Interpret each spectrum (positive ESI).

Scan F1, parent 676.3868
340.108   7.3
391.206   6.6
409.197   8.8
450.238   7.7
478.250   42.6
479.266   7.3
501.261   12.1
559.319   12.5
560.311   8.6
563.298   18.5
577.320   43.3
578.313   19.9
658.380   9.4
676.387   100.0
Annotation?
Tentative composition C32H55N5NaO9+. This ion alone may not settle the call. (p = 0.72). Elutes at 2.2 min.
Fragment ions: 450.238 = C17H37N3NaO9+; 658.380 = C32H53N5NaO8+ (loss of H2O); 676.387 = C32H55N5NaO9+ precursor

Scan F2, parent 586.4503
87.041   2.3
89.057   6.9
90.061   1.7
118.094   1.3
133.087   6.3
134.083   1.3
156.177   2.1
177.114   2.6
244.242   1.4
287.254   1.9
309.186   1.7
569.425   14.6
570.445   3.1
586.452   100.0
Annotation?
Ion formula C29H64NO10+; adduct and structure open. Likely class: Organooxygen compounds. This scan alone may not settle the call. (p = 0.96). Elutes at 2.4 min.
Fragment ions: 287.254 = C17H35O3+; 569.425 = C29H61O10+ (loss of NH3); 586.452 = C29H64NO10+ precursor

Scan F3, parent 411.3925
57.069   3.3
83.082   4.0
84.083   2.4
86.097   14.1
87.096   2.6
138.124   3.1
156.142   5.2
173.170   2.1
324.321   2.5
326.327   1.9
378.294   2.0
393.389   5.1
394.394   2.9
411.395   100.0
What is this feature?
Fragments with one fitting formula: 86.097 C5H12N+, 57.069 C4H9+. Possible markers: 86.097 (leucine or isoleucine immonium). No formula scored well. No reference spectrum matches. Elutes at 2.6 min.

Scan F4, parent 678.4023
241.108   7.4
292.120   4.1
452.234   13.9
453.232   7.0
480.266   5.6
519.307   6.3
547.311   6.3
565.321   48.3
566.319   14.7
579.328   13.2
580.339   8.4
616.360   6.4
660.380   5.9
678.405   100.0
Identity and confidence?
Tentative composition C32H57N5NaO9+. This ion alone may not settle the call. (p = 0.72). Elutes at 2.3 min.

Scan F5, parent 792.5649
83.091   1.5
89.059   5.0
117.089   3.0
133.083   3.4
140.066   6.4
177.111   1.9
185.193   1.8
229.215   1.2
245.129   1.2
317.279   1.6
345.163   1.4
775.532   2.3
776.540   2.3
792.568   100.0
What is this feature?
Tentative composition C38H82NO15+. This scan alone may not settle the call. Elutes at 2.3 min.

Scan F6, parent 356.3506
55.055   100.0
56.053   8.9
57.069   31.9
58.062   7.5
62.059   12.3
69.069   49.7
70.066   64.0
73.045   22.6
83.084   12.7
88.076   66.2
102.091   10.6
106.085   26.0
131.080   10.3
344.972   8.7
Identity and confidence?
Tentatively n-oleyldiethanolamine, CCCCCCCCC=CCCCCCCCCN(CCO)CCO or a related isomer (C22H45NO2, [M+H]+). (p = 0.68). Elutes at 2.6 min.
Fragment ions: 55.055 = C4H7+; 57.069 = C4H9+; 62.059 = C2H8NO+; 69.069 = C5H9+; 70.066 = C4H8N+; 83.084 = C6H11+; 88.076 = C4H10NO+; 102.091 = C5H12NO+; 106.085 = C4H12NO2+
Chance of each structure for C22H45NO2 [M+H]+: n-oleyldiethanolamine, CCCCCCCCC=CCCCCCCCCN(CCO)CCO (68%); something else (32%)

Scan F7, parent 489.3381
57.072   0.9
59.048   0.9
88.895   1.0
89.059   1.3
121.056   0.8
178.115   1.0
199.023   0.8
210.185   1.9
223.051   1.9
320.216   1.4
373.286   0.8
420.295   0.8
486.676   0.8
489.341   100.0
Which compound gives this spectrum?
Ion formula C24H50NaO8+; adduct and structure open. This ion alone may not settle the call. Elutes at 2.4 min.

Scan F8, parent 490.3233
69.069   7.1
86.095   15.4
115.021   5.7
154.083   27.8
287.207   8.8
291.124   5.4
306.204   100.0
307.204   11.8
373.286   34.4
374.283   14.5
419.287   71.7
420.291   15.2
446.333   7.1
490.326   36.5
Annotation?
Ion C25H45N3NaO5+, likely [M+Na]+ of C25H45N3O5; structure open. (p = 0.72). Elutes at 2.3 min.
Fragment ions: 69.069 = C5H9+; 86.095 = C5H12N+; 287.207 = C16H28N2NaO+; 307.204 = C22H27O+ (loss of C3H18N3NaO4); 373.286 = C23H37N2O2+ (loss of C2H8NNaO3); 374.283 = C22H36N3O2+ (loss of C3H9NaO3); 446.333 = C24H45N3NaO3+ (loss of CO2); 490.326 = C25H45N3NaO5+ precursor

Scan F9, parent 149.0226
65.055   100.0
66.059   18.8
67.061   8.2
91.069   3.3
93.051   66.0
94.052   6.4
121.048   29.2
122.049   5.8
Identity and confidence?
Ion formula C8H5O3+; adduct and structure open. This scan alone may not settle the call. Much of the strong signal is not assigned to this ion. Elutes at 2.5 min.

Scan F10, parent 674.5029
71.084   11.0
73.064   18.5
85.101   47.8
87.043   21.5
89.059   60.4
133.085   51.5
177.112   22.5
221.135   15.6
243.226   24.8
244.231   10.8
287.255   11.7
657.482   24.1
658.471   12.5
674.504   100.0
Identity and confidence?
Tentative composition C33H72NO12+. Likely class: Organooxygen compounds. (p = 0.75). Elutes at 2.4 min.
Fragment ions: 71.084 = C5H11+; 73.064 = C4H9O+; 85.101 = C6H13+; 87.043 = C4H7O2+; 89.059 = C4H9O2+; 133.085 = C6H13O3+; 177.112 = C8H17O4+; 287.255 = C17H35O3+; 657.482 = C33H69O12+ (loss of NH3); 658.471 = C32H68NO12+ (loss of CH4); 674.504 = C33H72NO12+ precursor

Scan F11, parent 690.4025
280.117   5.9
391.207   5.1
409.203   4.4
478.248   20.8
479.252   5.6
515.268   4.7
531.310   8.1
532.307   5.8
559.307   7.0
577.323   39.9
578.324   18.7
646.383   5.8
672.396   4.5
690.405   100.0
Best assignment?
Tentative composition C33H57N5NaO9+. (p = 0.57). Elutes at 2.3 min.
Fragment ions: 672.396 = C33H55N5NaO8+ (loss of H2O); 690.405 = C33H57N5NaO9+ precursor
Chance of each structure for C33H57N5O9 [M+Na]+: Stephensiolide F, CCCCCCC=CCCCC(=O)NC1C(=O)NC(CO)C(=O)NC(CO)C(=O)NC(C(C)C)C(=O)NC(C(C)CC)C(=O)OC1C (21%); something else (79%)

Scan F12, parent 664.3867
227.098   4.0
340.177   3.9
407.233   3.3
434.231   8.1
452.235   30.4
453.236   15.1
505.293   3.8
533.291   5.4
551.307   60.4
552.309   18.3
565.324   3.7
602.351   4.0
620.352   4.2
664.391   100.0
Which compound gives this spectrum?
Tentative composition C31H55N5NaO9+. This ion alone may not settle the call. (p = 0.77). Elutes at 2.2 min.
Fragment ions: 407.233 = C16H36N2NaO8+; 533.291 = C25H42N4NaO7+ (loss of C6H13NO2); 620.352 = C30H51N3NaO9+ (loss of CH4N2); 664.391 = C31H55N5NaO9+ precursor

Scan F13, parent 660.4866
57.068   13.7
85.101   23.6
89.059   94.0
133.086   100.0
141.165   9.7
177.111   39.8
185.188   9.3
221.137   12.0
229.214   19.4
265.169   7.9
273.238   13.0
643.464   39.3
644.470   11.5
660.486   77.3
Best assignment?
Tentatively CCCCCCCCCCOCCOCCOCCOCCOCCOCCOCCOCCOCCOCCOCCO or a related isomer (C32H66O12, [M+NH4]+). Likely class: Organooxygen compounds. (p = 0.56). Elutes at 2.3 min.
Fragment ions: 57.068 = C4H9+; 85.101 = C6H13+; 89.059 = C4H9O2+; 133.086 = C6H13O3+; 141.165 = C10H21+; 177.111 = C8H17O4+; 185.188 = C12H25O+; 221.137 = C10H21O5+; 229.214 = C14H29O2+; 643.464 = C32H67O12+ (loss of NH3); 660.486 = C32H70NO12+ precursor
Chance of each structure for C32H66O12 [M+NH4]+: CCCCCCCCCCOCCOCCOCCOCCOCCOCCOCCOCCOCCOCCOCCO (56%); something else (44%)

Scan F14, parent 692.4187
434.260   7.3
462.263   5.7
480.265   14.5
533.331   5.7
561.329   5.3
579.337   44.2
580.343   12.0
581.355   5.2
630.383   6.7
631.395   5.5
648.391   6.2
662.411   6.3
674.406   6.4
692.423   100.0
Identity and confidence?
Ion C33H59N5NaO9+, likely [M+Na]+ of C33H59N5O9; structure open. This scan alone may not settle the call. (p = 0.90). Elutes at 2.4 min.
Fragment ions: 662.411 = C32H57N5NaO8+ (loss of CH2O); 674.406 = C33H57N5NaO8+ (loss of H2O); 692.423 = C33H59N5NaO9+ precursor
Chance of each structure for C33H59N5O9 [M+Na]+: Stephensiolide I, CCCCCCCCCCCC(=O)NC1C(=O)NC(CO)C(=O)NC(CO)C(=O)NC(C(C)C)C(=O)NC(C(C)CC)C(=O)OC1C (34%); something else (66%)

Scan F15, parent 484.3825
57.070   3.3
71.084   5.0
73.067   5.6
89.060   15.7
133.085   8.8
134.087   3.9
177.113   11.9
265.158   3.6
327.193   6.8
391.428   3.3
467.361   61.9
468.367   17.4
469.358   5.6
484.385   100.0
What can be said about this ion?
Tentative composition C24H54NO8+. This scan alone may not settle the call. (p = 0.72). Elutes at 2.3 min.
Fragment ions: 57.070 = C4H9+; 71.084 = C5H11+; 89.060 = C4H9O2+; 133.085 = C6H13O3+; 177.113 = C8H17O4+; 467.361 = C24H51O8+ (loss of NH3); 484.385 = C24H54NO8+ precursor
Chance of each structure for C24H50O8 [M+NH4]+: CCCCCCCCCCOCCOCCOCCOCCOCCOCCOCCO (30%); something else (70%)

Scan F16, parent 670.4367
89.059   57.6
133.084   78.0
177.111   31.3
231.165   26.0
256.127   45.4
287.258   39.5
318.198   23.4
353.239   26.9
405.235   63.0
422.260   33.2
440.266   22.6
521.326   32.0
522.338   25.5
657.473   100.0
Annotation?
Tentative composition C33H60N5O9+. This scan alone may not settle the call. (p = 0.72). Elutes at 2.4 min.
Fragment ions: 287.258 = C17H35O3+; 353.239 = C14H33N4O6+
Chance of each structure for C33H59N5O9 [M+H]+: Stephensiolide I, CCCCCCCCCCCC(=O)NC1C(=O)NC(CO)C(=O)NC(CO)C(=O)NC(C(C)C)C(=O)NC(C(C)CC)C(=O)OC1C (25%); CCCCCCCCC1OC(=O)CN=C(O)C(C(C)O)N=C(O)C(CO)N=C(O)C(C(C)C)N=C(O)C(CC(C)C)N(C)C(=O)C1C (3%); something else (72%)

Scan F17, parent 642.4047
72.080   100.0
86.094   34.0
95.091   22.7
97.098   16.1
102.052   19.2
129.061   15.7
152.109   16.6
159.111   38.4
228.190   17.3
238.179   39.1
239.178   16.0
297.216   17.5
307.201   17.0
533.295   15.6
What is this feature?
Tentative composition C31H56N5O9+. (p = 0.63). Elutes at 2.2 min.
Fragment ions: 72.080 = C4H10N+; 238.179 = C14H24NO2+; 239.178 = C18H23+; 297.216 = C16H29N2O3+; 307.201 = C17H27N2O3+
Chance of each structure for C31H55N5O9 [M+H]+: Stephensiolide D, CCCCCCCCCC(=O)NC1C(=O)NC(CO)C(=O)NC(CO)C(=O)NC(C(C)C)C(=O)NC(C(C)CC)C(=O)OC1C (38%); something else (62%)

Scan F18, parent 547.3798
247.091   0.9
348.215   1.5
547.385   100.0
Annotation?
Ion formula C27H56NaO9+; adduct and structure open. This ion alone may not settle the call. Elutes at 2.5 min.

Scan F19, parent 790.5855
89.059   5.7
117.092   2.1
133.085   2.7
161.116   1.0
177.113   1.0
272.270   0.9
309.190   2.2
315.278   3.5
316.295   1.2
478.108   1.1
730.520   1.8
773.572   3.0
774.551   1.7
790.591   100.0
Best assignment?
Tentative composition C39H84NO14+. Likely class: Organooxygen compounds. This scan alone may not settle the call. (p = 0.89). Elutes at 2.6 min.
Fragment ions: 89.059 = C4H9O2+; 117.092 = C6H13O2+; 133.085 = C6H13O3+; 161.116 = C8H17O3+; 309.190 = C14H29O7+; 774.551 = C38H80NO14+ (loss of CH4); 790.591 = C39H84NO14+ precursor

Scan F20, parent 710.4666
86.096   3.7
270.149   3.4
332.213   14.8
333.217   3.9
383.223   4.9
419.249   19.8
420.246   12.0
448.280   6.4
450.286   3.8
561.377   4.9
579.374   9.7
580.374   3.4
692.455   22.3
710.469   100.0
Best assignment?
Precursor loses H2O to 692.455. Fragments with one fitting formula: 86.096 C5H12N+. Possible markers: 86.096 (leucine or isoleucine immonium). No formula scored well. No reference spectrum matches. Elutes at 2.6 min.

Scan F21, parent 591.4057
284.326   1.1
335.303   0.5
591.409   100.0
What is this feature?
Tentative composition C29H60NaO10+. This ion alone may not settle the call. Elutes at 2.4 min.

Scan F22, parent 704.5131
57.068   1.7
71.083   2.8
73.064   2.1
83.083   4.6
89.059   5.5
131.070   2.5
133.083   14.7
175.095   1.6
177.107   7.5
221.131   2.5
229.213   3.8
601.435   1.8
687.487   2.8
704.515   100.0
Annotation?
Ion C34H74NO13+, likely [M+NH4]+ of C34H70O13; structure open. Elutes at 2.3 min.

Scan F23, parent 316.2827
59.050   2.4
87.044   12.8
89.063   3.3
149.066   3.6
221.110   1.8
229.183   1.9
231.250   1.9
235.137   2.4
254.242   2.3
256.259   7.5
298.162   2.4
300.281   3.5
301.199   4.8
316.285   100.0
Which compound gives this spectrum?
Ion formula C18H38NO3+; adduct and structure open. This scan alone may not settle the call. Elutes at 2.1 min.

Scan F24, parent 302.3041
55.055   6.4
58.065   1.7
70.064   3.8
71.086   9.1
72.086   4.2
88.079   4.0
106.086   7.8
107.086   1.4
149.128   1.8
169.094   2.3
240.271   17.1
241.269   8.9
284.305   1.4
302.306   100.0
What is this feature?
Ion formula C18H40NO2+; adduct and structure open. Elutes at 2.2 min.

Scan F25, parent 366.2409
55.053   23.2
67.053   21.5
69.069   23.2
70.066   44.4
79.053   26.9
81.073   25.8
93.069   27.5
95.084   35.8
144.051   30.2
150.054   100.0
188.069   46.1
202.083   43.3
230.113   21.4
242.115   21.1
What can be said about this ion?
Fragments with one fitting formula: 70.066 C4H8N+, 69.069 C5H9+, 55.053 C4H7+. Possible markers: 70.066 (proline immonium). No formula scored well. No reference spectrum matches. Elutes at 2.3 min.

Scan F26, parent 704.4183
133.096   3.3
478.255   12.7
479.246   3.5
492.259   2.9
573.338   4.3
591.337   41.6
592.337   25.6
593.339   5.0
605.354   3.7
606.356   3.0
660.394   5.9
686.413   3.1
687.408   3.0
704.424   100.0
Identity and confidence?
Tentative composition C34H59N5NaO9+. This ion alone may not settle the call. (p = 0.67). Elutes at 2.4 min.
Fragment ions: 686.413 = C34H57N5NaO8+ (loss of H2O); 704.424 = C34H59N5NaO9+ precursor

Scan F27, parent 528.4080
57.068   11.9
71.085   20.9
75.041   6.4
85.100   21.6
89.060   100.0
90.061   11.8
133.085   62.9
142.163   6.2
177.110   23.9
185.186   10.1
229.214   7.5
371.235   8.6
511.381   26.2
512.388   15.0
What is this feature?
Tentatively CCCCCCCCCCOCCOCCOCCOCCOCCOCCOCCOCCO or a related isomer (C26H54O9, [M+NH4]+). Likely class: Organooxygen compounds. (p = 0.68). Elutes at 2.3 min.
Fragment ions: 57.068 = C4H9+; 71.085 = C5H11+; 85.100 = C6H13+; 89.060 = C4H9O2+; 133.085 = C6H13O3+; 177.110 = C8H17O4+; 229.214 = C14H29O2+; 511.381 = C26H55O9+ (loss of NH3)
Chance of each structure for C26H54O9 [M+NH4]+: CCCCCCCCCCOCCOCCOCCOCCOCCOCCOCCOCCO (68%); something else (32%)

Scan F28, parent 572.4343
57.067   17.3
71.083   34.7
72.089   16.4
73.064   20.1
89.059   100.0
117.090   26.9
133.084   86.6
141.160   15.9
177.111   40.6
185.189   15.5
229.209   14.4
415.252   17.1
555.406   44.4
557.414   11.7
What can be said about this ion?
Tentatively CCCCCCCCCCOCCOCCOCCOCCOCCOCCOCCOCCOCCO or a related isomer (C28H58O10, [M+NH4]+). Likely class: Organooxygen compounds. (p = 0.51). Elutes at 2.3 min.
Fragment ions: 73.064 = C4H9O+; 89.059 = C4H9O2+; 117.090 = C6H13O2+; 133.084 = C6H13O3+; 177.111 = C8H17O4+; 185.189 = C12H25O+; 415.252 = C18H39O10+ (loss of C10H23N); 555.406 = C28H59O10+ (loss of NH3)
Chance of each structure for C28H58O10 [M+NH4]+: CCCCCCCCCCOCCOCCOCCOCCOCCOCCOCCOCCOCCO (51%); something else (49%)

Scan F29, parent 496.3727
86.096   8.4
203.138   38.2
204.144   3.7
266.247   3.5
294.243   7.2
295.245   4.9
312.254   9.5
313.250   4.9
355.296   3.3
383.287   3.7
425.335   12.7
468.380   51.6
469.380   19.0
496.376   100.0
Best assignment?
Tentative composition C27H50N3O5+. (p = 0.57). Elutes at 2.5 min.
Fragment ions: 86.096 = C5H12N+; 203.138 = C9H19N2O3+; 266.247 = C17H32NO+; 294.243 = C18H32NO2+; 312.254 = C18H34NO3+ (loss of C9H16N2O2); 313.250 = C17H33N2O3+ (loss of C10H17NO2); 383.287 = C21H39N2O4+ (loss of C6H11NO); 425.335 = C24H45N2O4+ (loss of C3H5NO); 468.380 = C26H50N3O4+ (loss of CO); 496.376 = C27H50N3O5+ precursor

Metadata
Species: Antarctic bacteria
Instrument: Agilent QTOF
Study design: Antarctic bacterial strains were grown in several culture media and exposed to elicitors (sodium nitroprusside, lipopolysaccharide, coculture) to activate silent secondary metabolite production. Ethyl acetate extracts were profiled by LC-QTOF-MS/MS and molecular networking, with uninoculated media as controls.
Medium: IMA
Treatment: untreated control
Study: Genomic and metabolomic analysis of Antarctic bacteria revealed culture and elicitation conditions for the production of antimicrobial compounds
